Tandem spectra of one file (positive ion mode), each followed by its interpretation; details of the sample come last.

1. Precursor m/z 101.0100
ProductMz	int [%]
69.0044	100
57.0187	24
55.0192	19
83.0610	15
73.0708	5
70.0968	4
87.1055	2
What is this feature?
Likely inorganic or metal-containing ion. This scan alone may not settle the call. (p = 0.73). RT 91 s.

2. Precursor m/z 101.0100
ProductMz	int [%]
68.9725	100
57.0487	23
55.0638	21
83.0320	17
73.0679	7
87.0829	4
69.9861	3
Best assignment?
Likely inorganic or metal-containing ion. This scan alone may not settle the call. (p = 0.78). RT 92 s.

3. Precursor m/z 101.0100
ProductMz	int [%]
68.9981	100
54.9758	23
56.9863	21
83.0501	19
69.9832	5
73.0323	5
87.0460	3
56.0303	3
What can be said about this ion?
Likely inorganic or metal-containing ion. This scan alone may not settle the call. (p = 0.78). RT 93 s.

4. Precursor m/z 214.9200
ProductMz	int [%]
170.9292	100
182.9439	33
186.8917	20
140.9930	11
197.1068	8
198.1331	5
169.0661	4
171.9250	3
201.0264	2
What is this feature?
Likely inorganic or metal-containing ion. This scan alone may not settle the call. (p = 0.78). RT 95 s.

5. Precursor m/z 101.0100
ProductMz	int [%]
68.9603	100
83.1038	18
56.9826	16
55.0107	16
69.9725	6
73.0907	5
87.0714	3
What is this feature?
Likely inorganic or metal-containing ion. This scan alone may not settle the call. (p = 0.78). RT 96 s.

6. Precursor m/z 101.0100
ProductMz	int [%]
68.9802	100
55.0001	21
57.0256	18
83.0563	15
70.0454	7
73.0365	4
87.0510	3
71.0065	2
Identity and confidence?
Likely inorganic or metal-containing ion. This scan alone may not settle the call. (p = 0.78). RT 97 s.

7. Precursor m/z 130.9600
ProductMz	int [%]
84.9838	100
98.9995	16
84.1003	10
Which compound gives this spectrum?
Likely inorganic or metal-containing ion. This scan alone may not settle the call. (p = 0.78). RT 98 s.

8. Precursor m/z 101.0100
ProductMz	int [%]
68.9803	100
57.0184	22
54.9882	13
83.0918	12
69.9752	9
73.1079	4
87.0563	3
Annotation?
Likely inorganic or metal-containing ion. This scan alone may not settle the call. (p = 0.78). RT 98 s.

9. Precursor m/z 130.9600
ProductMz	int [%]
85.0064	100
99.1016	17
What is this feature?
Likely inorganic or metal-containing ion. This scan alone may not settle the call. (p = 0.78). RT 99 s.

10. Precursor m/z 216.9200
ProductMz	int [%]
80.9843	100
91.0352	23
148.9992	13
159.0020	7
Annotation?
Likely inorganic or metal-containing ion. This scan alone may not settle the call. (p = 0.78). RT 103 s.

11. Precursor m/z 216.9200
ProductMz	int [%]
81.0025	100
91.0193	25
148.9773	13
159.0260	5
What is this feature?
Likely inorganic or metal-containing ion. This scan alone may not settle the call. (p = 0.78). RT 104 s.

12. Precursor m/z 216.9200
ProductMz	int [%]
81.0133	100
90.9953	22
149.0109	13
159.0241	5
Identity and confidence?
Likely inorganic or metal-containing ion. This scan alone may not settle the call. (p = 0.78). RT 104 s.

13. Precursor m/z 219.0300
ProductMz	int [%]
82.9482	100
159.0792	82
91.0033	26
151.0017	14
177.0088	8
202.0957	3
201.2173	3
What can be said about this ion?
Likely inorganic or metal-containing ion. This scan alone may not settle the call. (p = 0.78). RT 105 s.

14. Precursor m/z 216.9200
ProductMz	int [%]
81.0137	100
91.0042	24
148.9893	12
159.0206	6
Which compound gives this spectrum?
Likely inorganic or metal-containing ion. This scan alone may not settle the call. (p = 0.78). RT 106 s.

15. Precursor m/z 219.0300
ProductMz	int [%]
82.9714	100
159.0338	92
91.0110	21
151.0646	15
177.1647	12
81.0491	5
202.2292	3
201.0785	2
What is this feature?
Likely inorganic or metal-containing ion. This scan alone may not settle the call. (p = 0.78). RT 106 s.

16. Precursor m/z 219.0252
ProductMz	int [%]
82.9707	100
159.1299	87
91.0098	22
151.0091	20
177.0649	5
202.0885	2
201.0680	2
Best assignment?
Likely inorganic or metal-containing ion. This scan alone may not settle the call. (p = 0.77). RT 107 s.

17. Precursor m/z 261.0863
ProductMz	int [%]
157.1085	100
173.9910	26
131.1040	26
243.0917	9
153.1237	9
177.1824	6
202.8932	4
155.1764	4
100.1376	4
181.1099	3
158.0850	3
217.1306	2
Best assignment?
[M+Na]+ of C8H18N2O4S, probably 4-(2-Hydroxyethyl)-1-piperazineethanesulfonic acid, O=S(=O)(O)CCN1CCN(CCO)CC1. Class: Diazinanes. This scan alone may not settle the call. (p = 0.87). RT 107 s.
Candidates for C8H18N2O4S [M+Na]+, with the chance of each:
  4-(2-Hydroxyethyl)-1-piperazineethanesulfonic acid, O=S(=O)(O)CCN1CCN(CCO)CC1, p=87%
  other, p=13%

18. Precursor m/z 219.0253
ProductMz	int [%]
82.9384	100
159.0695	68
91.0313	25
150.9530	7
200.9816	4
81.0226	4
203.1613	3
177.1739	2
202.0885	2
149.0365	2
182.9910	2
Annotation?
Likely inorganic or metal-containing ion. This scan alone may not settle the call. (p = 0.74). RT 108 s.

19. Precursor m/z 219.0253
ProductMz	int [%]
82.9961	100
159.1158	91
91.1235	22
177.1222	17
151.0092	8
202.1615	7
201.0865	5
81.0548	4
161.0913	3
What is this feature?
Likely inorganic or metal-containing ion. This scan alone may not settle the call. (p = 0.75). RT 109 s.

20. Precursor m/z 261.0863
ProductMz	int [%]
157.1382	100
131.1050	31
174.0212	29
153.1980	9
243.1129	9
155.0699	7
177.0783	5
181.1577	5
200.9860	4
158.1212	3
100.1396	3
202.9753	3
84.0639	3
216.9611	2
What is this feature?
Ion formula C8H18N2NaO4S+; adduct and structure open. This scan alone may not settle the call. Much of the strong signal is not assigned to this ion. RT 109 s.

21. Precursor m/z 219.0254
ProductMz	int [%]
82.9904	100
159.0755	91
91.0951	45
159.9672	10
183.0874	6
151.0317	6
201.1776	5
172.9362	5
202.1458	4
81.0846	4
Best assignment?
Likely inorganic or metal-containing ion. This scan alone may not settle the call. (p = 0.76). RT 110 s.

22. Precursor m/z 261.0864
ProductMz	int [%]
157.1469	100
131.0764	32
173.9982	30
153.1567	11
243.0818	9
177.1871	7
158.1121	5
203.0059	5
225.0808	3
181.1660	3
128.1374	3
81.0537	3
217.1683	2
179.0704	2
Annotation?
Ion formula C8H18N2NaO4S+; adduct and structure open. This scan alone may not settle the call. Much of the strong signal is not assigned to this ion. RT 110 s.

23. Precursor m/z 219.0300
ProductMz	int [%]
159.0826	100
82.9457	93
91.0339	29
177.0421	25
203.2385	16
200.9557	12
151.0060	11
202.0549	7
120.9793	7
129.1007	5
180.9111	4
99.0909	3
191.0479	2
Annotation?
Likely inorganic or metal-containing ion. This scan alone may not settle the call. (p = 0.78). RT 111 s.

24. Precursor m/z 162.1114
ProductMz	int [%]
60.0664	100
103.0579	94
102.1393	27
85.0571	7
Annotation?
Best ion formula, uncertain: C7H16NO3+. This scan alone may not settle the call. Much of the strong signal is not assigned to this ion. RT 111 s.

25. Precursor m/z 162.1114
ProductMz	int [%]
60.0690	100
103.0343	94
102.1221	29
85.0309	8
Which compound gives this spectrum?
Best ion formula, uncertain: C7H16NO3+. This scan alone may not settle the call. Much of the strong signal is not assigned to this ion. RT 111 s.

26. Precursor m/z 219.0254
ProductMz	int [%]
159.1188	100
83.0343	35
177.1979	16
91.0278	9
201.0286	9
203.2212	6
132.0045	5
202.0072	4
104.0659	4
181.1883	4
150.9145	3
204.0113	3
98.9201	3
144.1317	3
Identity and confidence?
Likely inorganic or metal-containing ion. This scan alone may not settle the call. (p = 0.75). RT 112 s.

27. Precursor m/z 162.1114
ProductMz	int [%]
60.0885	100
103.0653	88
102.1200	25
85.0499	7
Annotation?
Best ion formula, uncertain: C7H16NO3+. This scan alone may not settle the call. Much of the strong signal is not assigned to this ion. RT 112 s.

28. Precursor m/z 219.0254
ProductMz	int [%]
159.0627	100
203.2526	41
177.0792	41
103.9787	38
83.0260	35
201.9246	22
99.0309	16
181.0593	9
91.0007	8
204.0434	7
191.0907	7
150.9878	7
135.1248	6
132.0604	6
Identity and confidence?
Likely inorganic or metal-containing ion. This scan alone may not settle the call. (p = 0.77). RT 112 s.

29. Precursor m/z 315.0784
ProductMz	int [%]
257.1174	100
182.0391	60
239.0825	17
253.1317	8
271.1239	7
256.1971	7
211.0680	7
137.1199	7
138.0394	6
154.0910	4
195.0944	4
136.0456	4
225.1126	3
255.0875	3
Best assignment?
Best ion formula, uncertain: C10H16N2NaO8+. This scan alone may not settle the call. Much of the strong signal is not assigned to this ion. RT 113 s.

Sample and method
Acquired on: LTQ Orbitrap Velos (Thermo Scientific)
Preparation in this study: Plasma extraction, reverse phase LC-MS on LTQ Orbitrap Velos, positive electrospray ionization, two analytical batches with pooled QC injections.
Run type: pooled QC
Dataset: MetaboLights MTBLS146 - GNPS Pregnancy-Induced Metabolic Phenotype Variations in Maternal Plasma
Keywords: Homo sapiens
MassIVE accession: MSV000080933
